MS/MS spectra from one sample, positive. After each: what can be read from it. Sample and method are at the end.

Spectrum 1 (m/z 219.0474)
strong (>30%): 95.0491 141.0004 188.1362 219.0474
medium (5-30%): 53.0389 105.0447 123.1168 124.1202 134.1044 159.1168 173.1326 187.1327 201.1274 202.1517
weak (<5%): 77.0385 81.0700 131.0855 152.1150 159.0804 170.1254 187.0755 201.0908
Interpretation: The ion is C12H11O2S+. tR 17.2 min.

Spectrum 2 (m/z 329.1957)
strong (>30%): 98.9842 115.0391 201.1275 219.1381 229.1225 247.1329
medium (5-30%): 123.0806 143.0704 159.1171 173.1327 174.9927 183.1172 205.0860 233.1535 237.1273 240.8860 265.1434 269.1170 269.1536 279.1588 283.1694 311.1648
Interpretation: Tentative composition C17H29O6+. Confidence 0.53. tR 17.3 min.
Annotated peaks: 279.1588 C16H23O4+ (CH6O2 lost); 265.1434 C15H21O4+ (C2H8O2 lost); 247.1329 C15H19O3+ (C2H10O3 lost); 233.1535 C15H21O2+ (C2H8O4 lost); 229.1225 C15H17O2+ (C2H12O4 lost); 219.1381 C14H19O2+ (C3H10O4 lost); 201.1275 C14H17O+ (C3H12O5 lost); 183.1172 C14H15+ (C3H14O6 lost); 173.1327 C13H17+ (C4H12O6 lost); 159.1171 C12H15+ (C5H14O6 lost); 143.0704 C7H11O3+ (C10H18O3 lost); 123.0806 C8H11O+; 115.0391 C5H7O3+

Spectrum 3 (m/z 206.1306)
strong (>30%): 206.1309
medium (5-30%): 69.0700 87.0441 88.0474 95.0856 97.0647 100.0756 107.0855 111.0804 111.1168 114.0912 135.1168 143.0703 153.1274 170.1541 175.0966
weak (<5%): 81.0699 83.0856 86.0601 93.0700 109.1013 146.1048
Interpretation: Losses from the precursor: HCl to 170.1541. Fragments with one fitting formula: 170.1541 C10H20NO+, 153.1274 C10H17O+, 135.1168 C10H15+, 114.0912 C6H12NO+, 111.1168 C8H15+, 111.0804 C7H11O+, 109.1013 C8H13+, 107.0855 C8H11+, 100.0756 C5H10NO+, 97.0647 C6H9O+, 95.0856 C7H11+, 93.0700 C7H9+, 86.0601 C4H8NO+, 83.0856 C6H11+, 81.0699 C6H9+, 69.0700 C5H9+. tR 17.3 min.

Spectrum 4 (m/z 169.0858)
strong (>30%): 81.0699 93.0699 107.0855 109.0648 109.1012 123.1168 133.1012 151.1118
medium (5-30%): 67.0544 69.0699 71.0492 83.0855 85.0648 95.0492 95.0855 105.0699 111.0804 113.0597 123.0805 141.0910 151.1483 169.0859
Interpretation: C9H13O3+; most likely C9H12O3 as [M+H]+. No structure assigned. Confidence 0.92. tR 17.3 min.
Annotated peaks: 169.0859 precursor; 141.0910 C8H13O2+ (CO lost); 123.0805 C8H11O+ (CH2O2 lost); 113.0597 C6H9O2+ (C3H4O lost); 111.0804 C7H11O+ (C2H2O2 lost); 109.0648 C7H9O+ (C2H4O2 lost); 107.0855 C8H11+ (CH2O3 lost); 105.0699 C8H9+ (CH2O2 + H2O lost); 95.0855 C7H11+ (C2H2O3 lost); 95.0492 C6H7O+ (C3H6O2 lost); 93.0699 C7H9+ (C2H4O3 lost); 85.0648 C5H9O+ (C4H4O2 lost); 83.0855 C6H11+ (C3H2O3 lost); 81.0699 C6H9+ (C3H4O3 lost); 71.0492 C4H7O+ (C5H6O2 lost); 69.0699 C5H9+ (C4H4O3 lost); 67.0544 C5H7+ (C4H6O3 lost)

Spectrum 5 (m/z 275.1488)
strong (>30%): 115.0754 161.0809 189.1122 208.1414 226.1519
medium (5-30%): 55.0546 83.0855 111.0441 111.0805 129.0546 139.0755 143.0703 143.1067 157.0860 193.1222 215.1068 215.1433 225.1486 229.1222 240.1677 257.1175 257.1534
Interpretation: C13H23O6+; most likely C13H22O6 as [M+H]+. No structure assigned. This scan alone may not settle the call. Confidence 0.76. tR 17.3 min.
Annotated peaks: 193.1222 C12H17O2+ (CH6O4 lost); 189.1122 C9H17O4+ (C4H6O2 lost); 161.0809 C7H13O4+ (C6H10O2 lost); 157.0860 C8H13O3+ (C5H10O3 lost); 143.1067 C8H15O2+ (C5H8O4 lost); 143.0703 C7H11O3+ (C6H12O3 lost); 139.0755 C8H11O2+ (C5H12O4 lost); 129.0546 C6H9O3+ (C7H14O3 lost); 115.0754 C6H11O2+ (C7H12O4 lost); 111.0805 C7H11O+ (C6H12O5 lost); 111.0441 C6H7O2+ (C7H16O4 lost); 83.0855 C6H11+ (C7H12O6 lost); 55.0546 C4H7+

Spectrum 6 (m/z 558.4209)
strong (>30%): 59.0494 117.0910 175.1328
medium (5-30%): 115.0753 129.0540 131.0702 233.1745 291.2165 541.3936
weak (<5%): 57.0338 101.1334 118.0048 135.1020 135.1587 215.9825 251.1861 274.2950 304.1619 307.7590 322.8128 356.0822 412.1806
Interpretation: [M+NH4]+ of C27H56O10, probably PPG (9), CC(O)COC(C)COC(C)COC(C)COC(C)COC(C)COC(C)COC(C)COC(C)CO. Class: Organooxygen compounds. Confidence 0.85. tR 17.4 min.
Annotated peaks: 541.3936 C27H57O10+ (NH3 lost); 291.2165 C15H31O5+; 251.1861 C12H27O5+; 233.1745 C12H25O4+; 175.1328 C9H19O3+; 135.1020 C6H15O3+; 131.0702 C6H11O3+; 129.0540 C6H9O3+; 117.0910 C6H13O2+; 115.0753 C6H11O2+; 59.0494 C3H7O+
Chance of each structure for C27H56O10 [M+NH4]+: PPG (9), CC(O)COC(C)COC(C)COC(C)COC(C)COC(C)COC(C)COC(C)COC(C)CO: 0.85; other: 0.15

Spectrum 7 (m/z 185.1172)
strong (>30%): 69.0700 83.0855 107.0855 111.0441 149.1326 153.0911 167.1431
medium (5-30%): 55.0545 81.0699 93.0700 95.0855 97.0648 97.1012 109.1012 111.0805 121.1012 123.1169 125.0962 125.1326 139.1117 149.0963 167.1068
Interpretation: C10H17O3+; most likely C10H16O3 as [M+H]+. No structure assigned. Confidence 0.85. tR 17.4 min.
Annotated peaks: 167.1068 C10H15O2+ (H2O lost); 153.0911 C9H13O2+ (CH4O lost); 149.0963 C10H13O+ (2 H2O lost); 139.1117 C9H15O+ (CH2O2 lost); 125.0962 C8H13O+ (C2H4O2 lost); 123.1169 C9H15+ (CH2O3 lost); 121.1012 C9H13+ (CH2O2 + H2O lost); 111.0805 C7H11O+ (C3H6O2 lost); 111.0441 C6H7O2+ (C4H10O lost); 109.1012 C8H13+ (C2H4O3 lost); 107.0855 C8H11+ (C2H6O3 lost); 97.1012 C7H13+ (C3H4O3 lost); 97.0648 C6H9O+ (C4H8O2 lost); 95.0855 C7H11+ (C3H6O3 lost); 93.0700 C7H9+ (C3H8O3 lost); 83.0855 C6H11+ (C4H6O3 lost); 81.0699 C6H9+ (C4H8O3 lost); 69.0700 C5H9+ (C5H8O3 lost); 55.0545 C4H7+ (C6H10O3 lost)

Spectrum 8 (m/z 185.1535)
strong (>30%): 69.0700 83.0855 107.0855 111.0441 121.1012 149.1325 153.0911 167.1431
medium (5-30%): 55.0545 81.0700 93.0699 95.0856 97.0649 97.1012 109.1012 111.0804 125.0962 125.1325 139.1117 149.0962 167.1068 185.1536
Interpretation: The ion is C11H21O2+. Confidence 1.00. tR 17.4 min.
Annotated peaks: 185.1536 precursor; 167.1431 C11H19O+ (H2O lost); 149.1325 C11H17+ (2 H2O lost); 139.1117 C9H15O+ (C2H6O lost); 125.1325 C9H17+ (C2H4O2 lost); 125.0962 C8H13O+ (C3H8O lost); 121.1012 C9H13+ (C2H8O2 lost); 111.0804 C7H11O+ (C4H10O lost); 109.1012 C8H13+ (C3H8O2 lost); 107.0855 C8H11+ (C3H10O2 lost); 97.1012 C7H13+ (C4H8O2 lost); 97.0649 C6H9O+ (C5H12O lost); 95.0856 C7H11+ (C4H10O2 lost); 93.0699 C7H9+ (C4H12O2 lost); 83.0855 C6H11+ (C5H10O2 lost); 81.0700 C6H9+ (C5H12O2 lost); 69.0700 C5H9+ (C6H12O2 lost); 55.0545 C4H7+ (C7H14O2 lost)

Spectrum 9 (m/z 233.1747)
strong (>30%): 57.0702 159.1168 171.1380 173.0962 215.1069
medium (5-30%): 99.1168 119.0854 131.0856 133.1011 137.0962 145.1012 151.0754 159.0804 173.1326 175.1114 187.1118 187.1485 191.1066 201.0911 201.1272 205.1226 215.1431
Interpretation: C12H25O4+; most likely C12H24O4 as [M+H]+. No structure assigned. tR 17.4 min.

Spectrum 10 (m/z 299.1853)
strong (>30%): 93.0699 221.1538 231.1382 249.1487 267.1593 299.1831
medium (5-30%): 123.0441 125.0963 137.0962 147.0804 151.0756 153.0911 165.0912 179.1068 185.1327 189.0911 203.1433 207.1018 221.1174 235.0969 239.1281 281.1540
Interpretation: Tentative formulas, best first: C16H27O5+ 0.68. Under C16H27O5+: main product ions: 267.1593 C15H23O4+, 249.1487 C15H21O3+, 239.1281 C13H19O4+, 231.1382 C15H19O2+, 221.1538 C14H21O2+, 221.1174 C13H17O3+, 203.1433 C14H19O+, 185.1327 C14H17+, 179.1068 C11H15O2+, 165.0912 C10H13O2+, 153.0911 C9H13O2+, 151.0756 C9H11O2+, 147.0804 C10H11O+, 137.0962 C9H13O+, 125.0963 C8H13O+, 123.0441 C7H7O2+, 93.0699 C7H9+. Losses from the precursor: CH4O to 267.1593. tR 17.4 min.

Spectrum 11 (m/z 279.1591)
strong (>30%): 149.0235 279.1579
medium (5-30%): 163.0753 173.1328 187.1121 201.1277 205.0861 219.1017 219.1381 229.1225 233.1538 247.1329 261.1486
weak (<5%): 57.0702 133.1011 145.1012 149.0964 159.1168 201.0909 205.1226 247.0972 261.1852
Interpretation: [M+H]+ of C16H22O4; probably Dibutyl phthalate, CCCCOC(=O)c1ccccc1C(=O)OCCCC or a near isomer. Class: Benzene and substituted derivatives. Confidence 0.80. tR 17.4 min.
Annotated peaks: 279.1579 precursor; 261.1486 C16H21O3+ (H2O lost); 247.1329 C15H19O3+ (CH4O lost); 233.1538 C15H21O2+ (CH2O2 lost); 229.1225 C15H17O2+ (CH6O2 lost); 219.1381 C14H19O2+ (C2H4O2 lost); 219.1017 C13H15O3+ (C3H8O lost); 205.1226 C13H17O2+ (C3H6O2 lost); 205.0861 C12H13O3+ (C4H10O lost); 201.1277 C14H17O+ (C2H6O3 lost); 187.1121 C13H15O+ (C3H8O3 lost); 173.1328 C13H17+ (C3H6O4 lost); 163.0753 C10H11O2+ (C6H12O2 lost); 159.1168 C12H15+ (C4H8O4 lost); 149.0235 C8H5O3+ (C8H18O lost); 57.0702 C4H9+
Chance of each structure for C16H22O4 [M+H]+: Dibutyl phthalate, CCCCOC(=O)c1ccccc1C(=O)OCCCC: 0.45; Octyl hydrogen phthalate, CCCCCCCCOC(=O)c1ccccc1C(=O)O: 0.12; Diisobutyl phthalate, CC(C)COC(=O)c1ccccc1C(=O)OCC(C)C: 0.11; MEHP, CCCCC(CC)COC(=O)c1ccccc1C(=O)O: 0.05; other: 0.27

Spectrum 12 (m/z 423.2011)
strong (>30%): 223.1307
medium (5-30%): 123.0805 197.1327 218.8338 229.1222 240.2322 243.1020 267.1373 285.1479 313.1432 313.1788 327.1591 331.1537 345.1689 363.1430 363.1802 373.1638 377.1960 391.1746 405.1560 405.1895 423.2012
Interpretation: C22H31O8+; most likely C22H30O8 as [M+H]+. No structure assigned. tR 17.5 min.

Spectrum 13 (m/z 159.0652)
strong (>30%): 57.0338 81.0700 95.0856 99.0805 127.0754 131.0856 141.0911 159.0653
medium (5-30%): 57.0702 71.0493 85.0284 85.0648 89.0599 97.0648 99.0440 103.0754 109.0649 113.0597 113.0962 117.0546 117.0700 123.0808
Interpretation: C7H11O4+; most likely C7H10O4 as [M+H]+. No structure assigned. tR 17.5 min.

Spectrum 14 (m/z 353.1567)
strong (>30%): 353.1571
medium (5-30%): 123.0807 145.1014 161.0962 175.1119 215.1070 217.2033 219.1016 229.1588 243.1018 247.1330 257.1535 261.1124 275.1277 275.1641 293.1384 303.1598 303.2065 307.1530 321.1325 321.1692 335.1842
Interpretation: Reads as calcium adduct ion (CaC16H29N2O2S+). Confidence 0.60. tR 17.5 min.

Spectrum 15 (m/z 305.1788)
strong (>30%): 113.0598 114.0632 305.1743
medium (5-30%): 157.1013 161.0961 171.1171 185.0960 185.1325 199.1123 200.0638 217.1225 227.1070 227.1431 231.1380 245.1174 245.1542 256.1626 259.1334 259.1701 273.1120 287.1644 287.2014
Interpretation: Fragments with one fitting formula: 171.1171 C13H15+, 157.1013 C12H13+, 113.0598 C6H9O2+. tR 17.5 min.

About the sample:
Listed for the study as a whole: Synechococcus, environmental samples
Instrument: Q Exactive HF
Preparation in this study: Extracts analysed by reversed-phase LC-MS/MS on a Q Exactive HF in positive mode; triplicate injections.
Method: positive mode LC-MS/MS, Q Exactive HF
Study: DOM Interlab-LCMS 2021 - Lab24
